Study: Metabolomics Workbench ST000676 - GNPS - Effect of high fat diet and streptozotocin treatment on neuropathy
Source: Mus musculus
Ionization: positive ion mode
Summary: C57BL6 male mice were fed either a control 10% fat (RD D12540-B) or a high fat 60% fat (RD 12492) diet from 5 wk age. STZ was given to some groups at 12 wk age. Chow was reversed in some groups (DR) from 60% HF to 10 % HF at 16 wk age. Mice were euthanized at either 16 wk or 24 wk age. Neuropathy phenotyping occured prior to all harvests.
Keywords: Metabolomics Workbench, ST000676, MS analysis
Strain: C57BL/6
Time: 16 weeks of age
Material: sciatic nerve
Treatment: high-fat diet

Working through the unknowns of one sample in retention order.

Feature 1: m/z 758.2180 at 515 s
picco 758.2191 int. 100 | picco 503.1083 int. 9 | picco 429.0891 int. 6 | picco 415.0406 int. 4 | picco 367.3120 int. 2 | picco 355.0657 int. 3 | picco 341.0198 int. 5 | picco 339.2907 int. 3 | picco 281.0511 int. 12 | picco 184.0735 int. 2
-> Reads as siloxane background ion. This scan alone may not settle the call. (p = 0.93)

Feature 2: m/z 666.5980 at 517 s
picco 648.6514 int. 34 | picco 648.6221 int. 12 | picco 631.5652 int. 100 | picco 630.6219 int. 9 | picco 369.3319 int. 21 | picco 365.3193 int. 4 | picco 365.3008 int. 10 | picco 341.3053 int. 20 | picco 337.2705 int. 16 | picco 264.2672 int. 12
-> Likely formula C41H76O5 ([M+NH4]+, ion C41H80NO5+). Likely class: Glycerolipids. This scan alone may not settle the call. (p = 0.89).
Peak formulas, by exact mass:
- 264.2672 = C18H34N+
- 341.3053 = C21H41O3+
- 365.3193 = C27H41+
- 631.5652 = C41H75O4+ (H2O + NH3 lost)

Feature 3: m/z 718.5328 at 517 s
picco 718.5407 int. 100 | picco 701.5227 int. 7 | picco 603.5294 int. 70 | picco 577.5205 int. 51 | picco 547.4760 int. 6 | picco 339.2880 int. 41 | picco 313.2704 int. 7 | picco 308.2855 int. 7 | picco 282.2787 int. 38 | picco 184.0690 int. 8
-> Composition C39H77NO8P+; not identified further. Likely class: Glycerophospholipids. This scan alone may not settle the call. (p = 0.96).
Peak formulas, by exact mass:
- 282.2787 = C18H36NO+
- 339.2880 = C21H39O3+
- 577.5205 = C37H69O4+
- 718.5407 = precursor

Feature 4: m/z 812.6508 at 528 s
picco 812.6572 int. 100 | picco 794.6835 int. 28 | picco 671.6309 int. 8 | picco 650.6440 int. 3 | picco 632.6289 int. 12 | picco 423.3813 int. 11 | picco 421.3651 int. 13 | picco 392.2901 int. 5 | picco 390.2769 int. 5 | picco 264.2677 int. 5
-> Composition C47H91NO7P+; not identified further. Likely class: Glycerophospholipids. (p = 0.93).
Peak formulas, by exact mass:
- 264.2677 = C18H34N+
- 392.2901 = C20H43NO4P+
- 421.3651 = C27H49O3+
- 423.3813 = C27H51O3+
- 650.6440 = C42H84NO3+
- 671.6309 = C45H83O3+
- 812.6572 = precursor

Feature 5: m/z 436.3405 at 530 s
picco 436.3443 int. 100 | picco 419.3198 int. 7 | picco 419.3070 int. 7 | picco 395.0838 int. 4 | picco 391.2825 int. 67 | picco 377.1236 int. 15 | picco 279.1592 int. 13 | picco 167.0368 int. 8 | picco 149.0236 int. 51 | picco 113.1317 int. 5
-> Likely formula C26H42O4 ([M+NH4]+, ion C26H46NO4+). Likely class: Benzene and substituted derivatives. This scan alone may not settle the call. (p = 0.88).
Peak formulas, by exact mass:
- 113.1317 = C8H17+
- 149.0236 = C8H5O3+
- 279.1592 = C16H23O4+
- 391.2825 = C24H39O4+ (C2H7N lost)
- 436.3443 = precursor

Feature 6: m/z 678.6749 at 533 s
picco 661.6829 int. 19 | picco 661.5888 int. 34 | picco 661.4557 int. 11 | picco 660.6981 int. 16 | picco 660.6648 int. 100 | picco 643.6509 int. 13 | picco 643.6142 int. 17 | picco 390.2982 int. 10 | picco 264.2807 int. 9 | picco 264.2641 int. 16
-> Probably Cer 44:1;O2, C44H87NO3, as [M+H]+.

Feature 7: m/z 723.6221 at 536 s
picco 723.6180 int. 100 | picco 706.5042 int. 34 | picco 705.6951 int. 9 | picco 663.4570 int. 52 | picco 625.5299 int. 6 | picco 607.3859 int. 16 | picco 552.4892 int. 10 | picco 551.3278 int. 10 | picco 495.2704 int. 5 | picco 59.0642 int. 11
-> Tentative composition C43H83N2O6+. This ion alone may not settle the call.

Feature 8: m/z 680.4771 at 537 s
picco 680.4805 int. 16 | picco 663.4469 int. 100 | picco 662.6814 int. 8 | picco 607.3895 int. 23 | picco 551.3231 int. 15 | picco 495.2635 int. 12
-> Tentative composition C42H67NO4P+. This scan alone may not settle the call.

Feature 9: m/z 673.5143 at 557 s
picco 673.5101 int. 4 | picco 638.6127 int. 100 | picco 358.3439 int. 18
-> Reads as inorganic or metal-containing ion. This scan alone may not settle the call. (p = 0.66)

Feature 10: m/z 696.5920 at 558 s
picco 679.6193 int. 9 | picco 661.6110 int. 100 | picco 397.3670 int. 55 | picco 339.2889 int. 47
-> Tentative composition C45H78NO4+. This scan alone may not settle the call. (p = 0.66).
Peak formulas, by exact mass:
- 339.2889 = C21H39O3+
- 397.3670 = C25H49O3+

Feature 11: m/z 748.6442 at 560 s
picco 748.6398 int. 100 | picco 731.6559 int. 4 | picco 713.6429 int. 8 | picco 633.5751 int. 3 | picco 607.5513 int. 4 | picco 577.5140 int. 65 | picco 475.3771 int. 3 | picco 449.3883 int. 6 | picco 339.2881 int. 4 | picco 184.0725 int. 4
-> Tentative composition C46H86NO6+. This scan alone may not settle the call.

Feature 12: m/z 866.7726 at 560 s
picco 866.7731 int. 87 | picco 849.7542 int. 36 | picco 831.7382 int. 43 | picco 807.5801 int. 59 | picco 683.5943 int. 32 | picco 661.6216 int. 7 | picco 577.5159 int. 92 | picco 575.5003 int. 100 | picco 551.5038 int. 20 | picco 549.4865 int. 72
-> Composition C53H104NO7+; not identified further. Likely class: Glycerolipids. (p = 0.98).
Peak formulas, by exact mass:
- 549.4865 = C35H65O4+
- 551.5038 = C35H67O4+
- 577.5159 = C37H69O4+
- 831.7382 = C53H99O6+ (H2O + NH3 lost)
- 849.7542 = C53H101O7+ (NH3 lost)
- 866.7731 = precursor

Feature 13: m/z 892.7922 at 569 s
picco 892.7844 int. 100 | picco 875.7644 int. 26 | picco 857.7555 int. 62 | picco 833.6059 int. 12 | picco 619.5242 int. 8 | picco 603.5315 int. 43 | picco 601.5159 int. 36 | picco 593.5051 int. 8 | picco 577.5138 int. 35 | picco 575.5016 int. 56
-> Losses from the precursor: NH3 to 875.7644, H2O + NH3 to 857.7555.

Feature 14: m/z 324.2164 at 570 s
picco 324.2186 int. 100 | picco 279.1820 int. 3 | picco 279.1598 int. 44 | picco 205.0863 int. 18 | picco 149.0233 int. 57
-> Tentative composition C18H30NO4+. This scan alone may not settle the call. (p = 0.89).
Peak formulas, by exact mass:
- 149.0233 = C8H5O3+
- 279.1598 = C16H23O4+ (C2H7N lost)
- 324.2186 = precursor

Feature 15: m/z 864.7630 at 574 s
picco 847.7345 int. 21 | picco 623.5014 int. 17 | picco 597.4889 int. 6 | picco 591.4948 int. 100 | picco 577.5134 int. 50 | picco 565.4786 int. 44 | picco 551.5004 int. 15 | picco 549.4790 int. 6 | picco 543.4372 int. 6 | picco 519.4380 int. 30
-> Tentative composition C53H102NO7+.
Peak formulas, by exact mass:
- 519.4380 = C33H59O4+
- 551.5004 = C35H67O4+
- 565.4786 = C35H65O5+
- 591.4948 = C37H67O5+
- 847.7345 = C53H99O7+ (NH3 lost)

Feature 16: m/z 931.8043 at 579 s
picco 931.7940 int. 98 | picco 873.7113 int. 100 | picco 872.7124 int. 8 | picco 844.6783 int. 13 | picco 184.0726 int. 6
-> Composition C57H107N2O7+; not identified further. This ion alone may not settle the call. Much of the strong signal is not assigned to this ion.

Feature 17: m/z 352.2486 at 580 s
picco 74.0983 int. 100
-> Tentative composition C20H34NO4+. This scan alone may not settle the call.

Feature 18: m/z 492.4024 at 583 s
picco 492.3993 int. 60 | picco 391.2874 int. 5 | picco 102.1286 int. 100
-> Fragments with one fitting formula: 102.1286 C6H16N+. Candidate ion formulas, none certain: C30H54NO4+ (score 0.68, explains 56%). Top candidate: [M+H]+ of C30H53NO4.

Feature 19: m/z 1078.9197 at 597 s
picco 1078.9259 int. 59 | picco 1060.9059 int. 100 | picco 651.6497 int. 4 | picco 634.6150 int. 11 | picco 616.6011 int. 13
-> Likely formula C65H123NO10 ([M+H]+, ion C65H124NO10+). Likely class: Sphingolipids. (p = 0.97).
Ranked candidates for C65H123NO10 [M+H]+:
- 0.23 CCCCCCC=CCCCCCCCCCC(=O)OC1C(OCC(NC(=O)C(O)CCCCCCCCCCCCCCCCCCCCCC)C(O)C=CCCCCCCCCCCCC)OC(CO)C(O)C1O
- 0.03 CCCCCCCCC=CCCCCCCCC(=O)OC1C(OCC(NC(=O)C(O)CCCCCCCCCCCCCCCCCCCCC)C(O)C=CCCCCCCCCCCCCC)OC(CO)C(O)C1O (in silico)
- 0.74 none of these
Peak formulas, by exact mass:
- 616.6011 = C41H78NO2+
- 634.6150 = C41H80NO3+
- 1060.9059 = C65H122NO9+ (H2O lost)
- 1078.9259 = precursor

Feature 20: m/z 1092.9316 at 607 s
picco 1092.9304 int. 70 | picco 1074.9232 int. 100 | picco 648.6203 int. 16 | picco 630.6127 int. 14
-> Likely formula C66H125NO10 ([M+H]+, ion C66H126NO10+). Likely class: Sphingolipids. (p = 0.99).
Ranked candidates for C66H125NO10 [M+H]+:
- 0.15 CCCCCCC=CCCCCCCCCCC(=O)OC1C(OCC(NC(=O)C(O)CCCCCCCCCCCCCCCCCCCCCC)C(O)C=CCCCCCCCCCCCCC)OC(CO)C(O)C1O
- 0.85 none of these
Peak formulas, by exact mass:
- 1074.9232 = C66H124NO9+ (H2O lost)
- 1092.9304 = precursor

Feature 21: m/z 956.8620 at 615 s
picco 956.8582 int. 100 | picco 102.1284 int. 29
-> Tentative composition C61H114NO6+. Likely class: Glycerolipids. (p = 0.81)

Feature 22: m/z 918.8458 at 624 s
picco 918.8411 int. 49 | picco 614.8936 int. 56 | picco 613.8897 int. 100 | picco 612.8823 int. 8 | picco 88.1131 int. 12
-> Tentative composition C58H112NO6+. This scan alone may not settle the call. Much of the strong signal is not assigned to this ion.

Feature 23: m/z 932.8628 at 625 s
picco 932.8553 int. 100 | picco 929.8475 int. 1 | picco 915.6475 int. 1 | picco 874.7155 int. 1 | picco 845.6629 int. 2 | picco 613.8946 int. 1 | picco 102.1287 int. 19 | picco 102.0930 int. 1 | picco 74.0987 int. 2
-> Tentative composition C59H114NO6+. This scan alone may not settle the call. (p = 0.79)

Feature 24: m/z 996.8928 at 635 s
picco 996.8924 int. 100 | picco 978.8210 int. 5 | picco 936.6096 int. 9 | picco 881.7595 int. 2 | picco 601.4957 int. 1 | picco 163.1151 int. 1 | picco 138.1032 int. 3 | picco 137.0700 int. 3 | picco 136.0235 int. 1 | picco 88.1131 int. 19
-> Tentative composition C64H118NO6+. (p = 0.74).
Peak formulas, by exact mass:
- 881.7595 = C57H101O6+
- 996.8924 = precursor

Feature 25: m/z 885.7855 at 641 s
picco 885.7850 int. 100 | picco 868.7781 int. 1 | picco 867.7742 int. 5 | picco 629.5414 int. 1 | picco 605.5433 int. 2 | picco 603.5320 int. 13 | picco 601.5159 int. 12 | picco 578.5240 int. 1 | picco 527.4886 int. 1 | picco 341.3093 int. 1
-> Tentative composition C57H105O6+.
Peak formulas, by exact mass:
- 601.5159 = C39H69O4+
- 603.5320 = C39H71O4+
- 867.7742 = C57H103O5+ (H2O lost)
- 885.7850 = precursor

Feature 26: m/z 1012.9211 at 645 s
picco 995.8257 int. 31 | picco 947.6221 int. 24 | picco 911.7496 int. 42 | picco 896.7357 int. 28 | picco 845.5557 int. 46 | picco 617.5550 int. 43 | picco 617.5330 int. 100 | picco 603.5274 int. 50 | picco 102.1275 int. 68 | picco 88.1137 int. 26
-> Composition C65H122NO6+; not identified further.

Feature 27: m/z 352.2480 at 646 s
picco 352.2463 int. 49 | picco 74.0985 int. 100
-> Composition C20H34NO4+; not identified further. This scan alone may not settle the call.

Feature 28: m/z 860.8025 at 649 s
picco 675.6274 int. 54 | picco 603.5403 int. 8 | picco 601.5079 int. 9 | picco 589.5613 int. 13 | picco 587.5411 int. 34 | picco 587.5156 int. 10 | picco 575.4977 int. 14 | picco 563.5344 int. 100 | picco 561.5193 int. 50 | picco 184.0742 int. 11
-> Tentative composition C55H106NO5+. This scan alone may not settle the call. (p = 0.76).
Peak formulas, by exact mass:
- 184.0742 = C12H10NO+
- 561.5193 = C37H69O3+
- 587.5411 = C39H71O3+
- 675.6274 = C44H83O4+

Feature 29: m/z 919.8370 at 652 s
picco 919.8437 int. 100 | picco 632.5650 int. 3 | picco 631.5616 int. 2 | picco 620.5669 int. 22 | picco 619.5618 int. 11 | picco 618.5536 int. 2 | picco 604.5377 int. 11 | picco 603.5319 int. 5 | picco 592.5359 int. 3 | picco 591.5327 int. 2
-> Tentative composition C57H111N2O6+. This ion alone may not settle the call. (p = 0.59).
Peak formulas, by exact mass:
- 632.5650 = C40H74NO4+
- 919.8437 = precursor

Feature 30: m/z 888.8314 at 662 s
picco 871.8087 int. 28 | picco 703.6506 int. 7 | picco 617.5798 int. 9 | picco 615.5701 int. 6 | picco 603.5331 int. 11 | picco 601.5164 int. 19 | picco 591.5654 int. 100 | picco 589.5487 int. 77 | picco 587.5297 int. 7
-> Tentative composition C57H110NO5+. This scan alone may not settle the call.

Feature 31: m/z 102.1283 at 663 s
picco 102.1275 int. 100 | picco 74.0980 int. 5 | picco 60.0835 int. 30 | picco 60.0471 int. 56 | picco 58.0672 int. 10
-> Tentative composition C6H16N+.

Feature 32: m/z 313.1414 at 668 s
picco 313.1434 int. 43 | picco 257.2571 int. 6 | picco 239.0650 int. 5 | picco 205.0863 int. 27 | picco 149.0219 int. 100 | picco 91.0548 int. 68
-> Composition C19H21O4+; not identified further. This scan alone may not settle the call.

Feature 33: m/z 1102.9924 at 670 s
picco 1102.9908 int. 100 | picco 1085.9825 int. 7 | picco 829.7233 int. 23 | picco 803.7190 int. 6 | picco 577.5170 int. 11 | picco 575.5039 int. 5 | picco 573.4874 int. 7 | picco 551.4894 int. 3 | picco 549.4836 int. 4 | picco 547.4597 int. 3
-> Tentative composition C69H132NO8+.

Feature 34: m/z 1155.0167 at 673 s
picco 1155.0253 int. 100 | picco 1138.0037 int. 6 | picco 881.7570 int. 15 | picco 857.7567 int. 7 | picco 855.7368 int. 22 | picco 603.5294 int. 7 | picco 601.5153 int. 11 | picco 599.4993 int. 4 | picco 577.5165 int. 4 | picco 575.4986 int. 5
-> Tentatively CCCCCC=CCC=CCCCCCCCC(=O)OCC(COC(=O)CCCCCCCC=CCC=CCCCCC)OC(=O)CCCCCC(CCCCCCCCCCC)OC(=O)CCCCCCCCCCCCCCC or a related isomer (C73H132O8, [M+NH4]+). Likely class: Glycerolipids. (p = 0.53).
Ranked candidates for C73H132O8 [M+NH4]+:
- 0.22 CCCCCC=CCC=CCCCCCCCC(=O)OCC(COC(=O)CCCCCCCC=CCC=CCCCCC)OC(=O)CCCCCCCC(CCCCCCCCC)OC(=O)CCCCCCCCCCCCCCC
- 0.18 CCCCCC=CCC=CCCCCCCCC(=O)OCC(COC(=O)CCCCCCCC=CCC=CCCCCC)OC(=O)CCCCCC(CCCCCCCCCCC)OC(=O)CCCCCCCCCCCCCCC
- 0.13 CCCCCC=CCC=CCCCCCCCC(=O)OCC(COC(=O)CCCCCCCC=CCC=CCCCCC)OC(=O)CCCC(CCCCCCCCCCCCC)OC(=O)CCCCCCCCCCCCCCC
- 0.47 none of these
Peak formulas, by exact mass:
- 855.7368 = C55H99O6+
- 857.7567 = C55H101O6+
- 881.7570 = C57H101O6+
- 1138.0037 = C73H133O8+ (NH3 lost)
- 1155.0253 = precursor
